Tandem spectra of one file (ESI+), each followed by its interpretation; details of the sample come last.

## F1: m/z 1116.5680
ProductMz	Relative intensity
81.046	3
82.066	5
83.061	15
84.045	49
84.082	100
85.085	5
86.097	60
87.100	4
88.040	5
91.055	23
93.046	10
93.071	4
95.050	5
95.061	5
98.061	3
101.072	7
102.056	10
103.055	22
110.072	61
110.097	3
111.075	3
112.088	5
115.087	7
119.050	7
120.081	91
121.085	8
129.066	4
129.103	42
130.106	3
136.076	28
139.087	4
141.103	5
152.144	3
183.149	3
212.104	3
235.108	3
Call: By mass alone: 136.076 C8H10NO+, 129.103 C6H13N2O+, 120.081 C8H10N+, 115.087 C5H11N2O+, 112.088 C5H10N3+, 110.072 C5H8N3+, 103.055 C8H7+, 102.056 C4H8NO2+, 101.072 C4H9N2O+, 95.061 C5H7N2+, 95.050 C6H7O+, 93.046 C5H5N2+, 91.055 C7H7+, 86.097 C5H12N+, 84.082 C5H10N+, 84.045 C4H6NO+, 83.061 C4H7N2+. Formula: undetermined. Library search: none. Retention time: 2.5 min.

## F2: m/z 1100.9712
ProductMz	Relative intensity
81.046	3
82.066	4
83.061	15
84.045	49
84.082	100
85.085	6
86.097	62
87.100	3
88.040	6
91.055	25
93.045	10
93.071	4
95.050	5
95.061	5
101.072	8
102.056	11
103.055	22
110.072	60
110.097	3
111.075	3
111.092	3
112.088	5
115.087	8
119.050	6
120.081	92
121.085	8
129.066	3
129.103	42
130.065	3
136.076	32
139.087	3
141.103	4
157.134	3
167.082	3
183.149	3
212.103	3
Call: By mass alone: 136.076 C8H10NO+, 129.103 C6H13N2O+, 120.081 C8H10N+, 115.087 C5H11N2O+, 112.088 C5H10N3+, 110.072 C5H8N3+, 103.055 C8H7+, 102.056 C4H8NO2+, 101.072 C4H9N2O+, 95.050 C6H7O+, 93.045 C5H5N2+, 91.055 C7H7+, 88.040 C3H6NO2+, 86.097 C5H12N+, 84.082 C5H10N+, 84.045 C4H6NO+, 83.061 C4H7N2+. Formula: undetermined. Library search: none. Retention time: 2.5 min.

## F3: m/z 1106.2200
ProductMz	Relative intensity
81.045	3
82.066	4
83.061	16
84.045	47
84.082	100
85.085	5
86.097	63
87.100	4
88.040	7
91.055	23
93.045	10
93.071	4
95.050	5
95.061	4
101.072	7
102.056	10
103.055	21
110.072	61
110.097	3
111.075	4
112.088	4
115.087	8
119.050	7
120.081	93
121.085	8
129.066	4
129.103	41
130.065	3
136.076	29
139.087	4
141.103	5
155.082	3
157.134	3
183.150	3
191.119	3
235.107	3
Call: By mass alone: 120.081 C8H10N+, 115.087 C5H11N2O+, 110.072 C5H8N3+, 103.055 C8H7+, 102.056 C4H8NO2+, 101.072 C4H9N2O+, 93.045 C5H5N2+, 91.055 C7H7+, 88.040 C3H6NO2+, 86.097 C5H12N+, 84.082 C5H10N+, 84.045 C4H6NO+, 83.061 C4H7N2+. Formula: undetermined. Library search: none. Retention time: 2.5 min.

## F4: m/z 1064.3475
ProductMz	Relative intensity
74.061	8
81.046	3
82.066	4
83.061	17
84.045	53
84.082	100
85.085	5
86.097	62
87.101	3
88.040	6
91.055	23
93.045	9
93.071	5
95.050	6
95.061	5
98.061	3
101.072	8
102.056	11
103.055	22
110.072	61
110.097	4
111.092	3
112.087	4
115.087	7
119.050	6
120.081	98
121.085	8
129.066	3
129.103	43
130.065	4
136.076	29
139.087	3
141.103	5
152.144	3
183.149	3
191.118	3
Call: By mass alone: 136.076 C8H10NO+, 129.103 C6H13N2O+, 120.081 C8H10N+, 115.087 C5H11N2O+, 110.072 C5H8N3+, 103.055 C8H7+, 102.056 C4H8NO2+, 101.072 C4H9N2O+, 95.050 C6H7O+, 93.045 C5H5N2+, 91.055 C7H7+, 88.040 C3H6NO2+, 86.097 C5H12N+, 84.082 C5H10N+, 84.045 C4H6NO+, 83.061 C4H7N2+, 74.061 C3H8NO+. Formula: undetermined. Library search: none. Retention time: 2.5 min.

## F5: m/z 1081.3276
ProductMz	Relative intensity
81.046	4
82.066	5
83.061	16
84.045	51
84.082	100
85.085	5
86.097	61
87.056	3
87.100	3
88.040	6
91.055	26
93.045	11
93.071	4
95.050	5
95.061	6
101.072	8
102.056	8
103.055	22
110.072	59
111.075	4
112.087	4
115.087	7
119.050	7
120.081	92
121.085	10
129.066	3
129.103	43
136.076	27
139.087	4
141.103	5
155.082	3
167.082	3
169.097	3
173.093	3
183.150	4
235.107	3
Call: By mass alone: 129.103 C6H13N2O+, 120.081 C8H10N+, 115.087 C5H11N2O+, 110.072 C5H8N3+, 103.055 C8H7+, 102.056 C4H8NO2+, 101.072 C4H9N2O+, 95.061 C5H7N2+, 95.050 C6H7O+, 93.045 C5H5N2+, 91.055 C7H7+, 88.040 C3H6NO2+, 86.097 C5H12N+, 84.082 C5H10N+, 84.045 C4H6NO+, 83.061 C4H7N2+, 82.066 C5H8N+. Formula: undetermined. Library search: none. Retention time: 2.5 min.

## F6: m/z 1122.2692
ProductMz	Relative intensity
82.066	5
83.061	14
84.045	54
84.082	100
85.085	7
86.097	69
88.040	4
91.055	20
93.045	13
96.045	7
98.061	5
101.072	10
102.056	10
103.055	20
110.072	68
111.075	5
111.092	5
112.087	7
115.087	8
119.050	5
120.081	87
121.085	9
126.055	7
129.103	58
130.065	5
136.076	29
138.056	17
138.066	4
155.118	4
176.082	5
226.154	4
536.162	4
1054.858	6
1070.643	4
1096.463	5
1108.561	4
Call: By mass alone: 138.056 C7H8NO2+, 136.076 C8H10NO+, 130.065 C9H8N+, 120.081 C8H10N+, 115.087 C5H11N2O+, 112.087 C5H10N3+, 111.092 C6H11N2+, 110.072 C5H8N3+, 103.055 C8H7+, 102.056 C4H8NO2+, 101.072 C4H9N2O+, 98.061 C5H8NO+, 96.045 C5H6NO+, 93.045 C5H5N2+, 91.055 C7H7+, 86.097 C5H12N+, 84.082 C5H10N+, 84.045 C4H6NO+, 83.061 C4H7N2+, 82.066 C5H8N+. Formula: undetermined. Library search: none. Retention time: 6.0 min.

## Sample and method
Instrument: Q Exactive Plus
Preparation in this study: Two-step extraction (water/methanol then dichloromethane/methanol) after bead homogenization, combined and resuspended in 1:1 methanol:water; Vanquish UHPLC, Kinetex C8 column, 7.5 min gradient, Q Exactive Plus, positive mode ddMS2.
Run type: pooled QC
Method: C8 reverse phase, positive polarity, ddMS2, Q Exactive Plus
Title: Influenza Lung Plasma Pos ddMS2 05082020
